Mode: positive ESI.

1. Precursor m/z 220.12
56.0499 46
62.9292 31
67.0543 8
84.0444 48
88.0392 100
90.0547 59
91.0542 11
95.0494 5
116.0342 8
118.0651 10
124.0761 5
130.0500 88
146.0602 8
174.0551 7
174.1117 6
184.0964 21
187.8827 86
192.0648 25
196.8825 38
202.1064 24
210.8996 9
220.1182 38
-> Small ions: 130.0500 C5H8NO3+, 84.0444 C4H6NO+, 67.0543 C5H7+, 56.0499 C3H6N+. Commonly read as 84.0444 (glutamate or glutamine fragment), though other structures fit. Retention time: 310 s.

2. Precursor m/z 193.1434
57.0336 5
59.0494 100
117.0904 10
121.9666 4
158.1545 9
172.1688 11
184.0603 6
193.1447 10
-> Small ions: 59.0494 C3H7O+. Retention time: 256 s.

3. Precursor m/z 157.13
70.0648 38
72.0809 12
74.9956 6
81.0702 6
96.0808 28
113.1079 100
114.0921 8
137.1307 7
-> Unknown. Retention time: 153 s.

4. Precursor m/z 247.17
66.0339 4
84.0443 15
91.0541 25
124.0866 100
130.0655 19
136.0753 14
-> Possibly a dimer of the ion at 124.0866. Small ions: 91.0541 C7H7+. Commonly read as 91.0541 (benzyl or tropylium), though other structures fit. Retention time: 269 s.

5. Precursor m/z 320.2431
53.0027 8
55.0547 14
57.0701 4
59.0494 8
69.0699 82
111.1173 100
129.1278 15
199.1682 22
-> Small ions: 129.1278 C8H17O+, 69.0699 C5H9+, 59.0494 C3H7O+, 55.0547 C4H7+. Retention time: 227 s.

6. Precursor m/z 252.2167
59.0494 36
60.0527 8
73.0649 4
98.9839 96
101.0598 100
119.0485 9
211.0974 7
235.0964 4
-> No confident match or formula. Retention time: 238 s.

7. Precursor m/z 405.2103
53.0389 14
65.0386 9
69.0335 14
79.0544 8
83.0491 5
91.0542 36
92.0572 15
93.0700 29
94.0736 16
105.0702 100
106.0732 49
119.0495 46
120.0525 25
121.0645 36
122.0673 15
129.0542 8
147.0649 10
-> Ion formula probably C22H30NO6+. What was isolated is the M+1 isotope of that ion. Retention time: 213 s.

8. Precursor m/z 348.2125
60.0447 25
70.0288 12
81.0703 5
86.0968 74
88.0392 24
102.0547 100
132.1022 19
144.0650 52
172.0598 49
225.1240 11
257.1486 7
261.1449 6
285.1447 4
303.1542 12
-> Small ions: 144.0650 C6H10NO3+, 132.1022 C6H14NO2+, 102.0547 C4H8NO2+, 88.0392 C3H6NO2+, 86.0968 C5H12N+, 81.0703 C6H9+, 70.0288 C3H4NO+, 60.0447 C2H6NO+. Commonly read as 86.0968 (leucine or isoleucine immonium), though other structures fit. Retention time: 250 s.

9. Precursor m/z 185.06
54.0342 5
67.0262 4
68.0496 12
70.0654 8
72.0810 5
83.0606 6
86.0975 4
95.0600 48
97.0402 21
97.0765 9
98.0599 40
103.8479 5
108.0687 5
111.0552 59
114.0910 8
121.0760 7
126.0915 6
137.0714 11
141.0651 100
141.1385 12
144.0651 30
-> Small ions: 121.0760 C7H9N2+, 111.0552 C5H7N2O+, 95.0600 C5H7N2+, 83.0606 C4H7N2+, 70.0654 C4H8N+, 68.0496 C4H6N+. Retention time: 457 s.

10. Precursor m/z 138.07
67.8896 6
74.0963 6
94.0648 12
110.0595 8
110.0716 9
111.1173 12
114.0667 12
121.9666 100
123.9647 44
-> Unassigned. Retention time: 56 s.

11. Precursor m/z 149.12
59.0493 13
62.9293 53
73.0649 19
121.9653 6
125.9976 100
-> Unknown. Retention time: 319 s.

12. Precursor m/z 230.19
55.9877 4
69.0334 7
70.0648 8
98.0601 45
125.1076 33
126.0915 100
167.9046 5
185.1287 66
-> Small ions: 70.0648 C4H8N+. Retention time: 327 s.

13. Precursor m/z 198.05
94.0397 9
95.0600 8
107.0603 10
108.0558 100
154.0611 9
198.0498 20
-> Small ions: 154.0611 C6H8N3O2+, 108.0558 C5H6N3+, 95.0600 C5H7N2+, 94.0397 C4H4N3+. Retention time: 461 s.

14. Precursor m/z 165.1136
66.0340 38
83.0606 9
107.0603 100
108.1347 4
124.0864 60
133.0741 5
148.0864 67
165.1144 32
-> Small ions: 107.0603 C6H7N2+, 83.0606 C4H7N2+, 66.0340 C4H4N+. Retention time: 353 s.

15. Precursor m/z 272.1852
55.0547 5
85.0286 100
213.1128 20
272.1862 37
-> Small ions: 85.0286 C4H5O2+. Retention time: 271 s.

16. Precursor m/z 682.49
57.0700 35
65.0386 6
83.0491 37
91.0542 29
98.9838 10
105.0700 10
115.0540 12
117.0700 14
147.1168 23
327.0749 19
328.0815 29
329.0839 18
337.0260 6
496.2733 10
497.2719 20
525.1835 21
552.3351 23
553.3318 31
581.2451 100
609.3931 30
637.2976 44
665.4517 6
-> Small ions: 147.1168 C11H15+, 117.0700 C9H9+, 115.0540 C9H7+, 105.0700 C8H9+, 91.0542 C7H7+, 83.0491 C5H7O+, 65.0386 C5H5+, 57.0700 C4H9+. Commonly read as 91.0542 (benzyl or tropylium), though other structures fit. Retention time: 202 s.

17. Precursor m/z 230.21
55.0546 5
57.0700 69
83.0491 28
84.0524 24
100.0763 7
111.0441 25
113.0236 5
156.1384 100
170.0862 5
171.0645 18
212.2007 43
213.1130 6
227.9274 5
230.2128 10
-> Small ions: 156.1384 C9H18NO+, 57.0700 C4H9+. Retention time: 227 s.

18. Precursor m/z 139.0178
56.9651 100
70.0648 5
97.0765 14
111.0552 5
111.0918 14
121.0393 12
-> Reads as inorganic or metal-containing ion. Retention time: 265 s.

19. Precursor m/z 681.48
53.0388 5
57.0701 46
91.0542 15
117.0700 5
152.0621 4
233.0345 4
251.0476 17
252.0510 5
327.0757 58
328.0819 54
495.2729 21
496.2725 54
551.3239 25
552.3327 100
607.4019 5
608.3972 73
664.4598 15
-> Small ions: 117.0700 C9H9+, 91.0542 C7H7+, 57.0701 C4H9+. Retention time: 199 s.

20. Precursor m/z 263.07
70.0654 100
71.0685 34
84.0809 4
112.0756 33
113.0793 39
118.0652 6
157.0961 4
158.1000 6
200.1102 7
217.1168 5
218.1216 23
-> Small ions: 118.0652 C8H8N+, 112.0756 C6H10NO+, 70.0654 C4H8N+. Commonly read as 70.0654 (proline immonium), though other structures fit. Retention time: 483 s.

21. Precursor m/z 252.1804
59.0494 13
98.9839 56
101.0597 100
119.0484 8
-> Small ions: 59.0494 C3H7O+. Retention time: 231 s.

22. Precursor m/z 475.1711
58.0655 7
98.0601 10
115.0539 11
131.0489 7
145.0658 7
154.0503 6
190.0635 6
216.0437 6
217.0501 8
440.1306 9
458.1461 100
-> Small ions: 115.0539 C9H7+, 98.0601 C5H8NO+, 58.0655 C3H8N+. Retention time: 437 s.

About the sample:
Organism: Homo sapiens
Mass spectrometer: Q Exactive
Study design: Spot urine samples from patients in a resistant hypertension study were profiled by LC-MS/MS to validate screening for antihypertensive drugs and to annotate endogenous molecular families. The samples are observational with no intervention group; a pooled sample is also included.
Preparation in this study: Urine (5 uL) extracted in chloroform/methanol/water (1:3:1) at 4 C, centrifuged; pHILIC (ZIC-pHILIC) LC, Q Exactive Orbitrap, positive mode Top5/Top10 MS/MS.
Smoking: ExSmoker
Method: pHILIC, Q Exactive, positive mode MS/MS
Extract: chloroform/methanol/water (1:3:1)
Material: urine
Clinical group: resistant hypertension patients
Project: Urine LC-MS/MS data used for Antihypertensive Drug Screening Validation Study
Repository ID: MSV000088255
